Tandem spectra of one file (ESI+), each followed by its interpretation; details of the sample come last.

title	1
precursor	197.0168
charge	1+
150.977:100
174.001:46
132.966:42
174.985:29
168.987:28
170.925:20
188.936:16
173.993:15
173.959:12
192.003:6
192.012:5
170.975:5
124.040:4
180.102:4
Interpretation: Likely inorganic or metal-containing ion. Confidence 0.80. The spectrum may be mixed. Eluted at 21.7 min. CE 35.

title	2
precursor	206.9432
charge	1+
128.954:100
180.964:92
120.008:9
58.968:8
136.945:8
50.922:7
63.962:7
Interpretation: Likely inorganic or metal-containing ion. Confidence 0.65. Eluted at 21.5 min. CE 35.

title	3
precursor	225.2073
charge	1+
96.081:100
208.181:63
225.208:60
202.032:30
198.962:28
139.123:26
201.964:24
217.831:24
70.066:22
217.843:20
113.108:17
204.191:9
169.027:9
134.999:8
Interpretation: Best ion formula, uncertain: C12H25N4+. This spectrum alone may not be enough to confirm it. Confidence 0.83. Eluted at 21.8 min. CE 35.
Annotated peaks: 70.066: C4H8N+ | 96.081: C6H10N+ | 113.108: C6H13N2+ | 139.123: C8H15N2+ (C4H10N2 lost) | 208.181: C12H22N3+ (NH3 lost) | 225.208: C12H25N4+ (precursor)
Possible structures for C12H24N4 [M+H]+ (probability): CC1CC2NC(C)NC3NC(C)CC(N1)C23 0.10 | 5,12-dimethyl-1,4,8,11-tetrazacyclotetradeca-4,11-diene, CC1=NCCNCCC(C)=NCCNCC1 0.08 | CC1CC2NC(C)CC3NC(C)CC(N1)N32 0.03 | something else 0.79

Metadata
MS platform: Q Exactive
Study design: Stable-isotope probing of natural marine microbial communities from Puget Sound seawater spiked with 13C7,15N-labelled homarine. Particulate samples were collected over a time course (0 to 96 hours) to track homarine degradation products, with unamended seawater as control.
This injection: method: HILIC positive mode DDA; material: marine particulate matter on filter; setting: Puget Sound seawater, 8 m depth, summer; time: 24 hours; dose: 90 nM; treatment: 13C7,15N-labelled homarine; latitude and longitude as deposited: 48.15 N, 123.01 W
Title: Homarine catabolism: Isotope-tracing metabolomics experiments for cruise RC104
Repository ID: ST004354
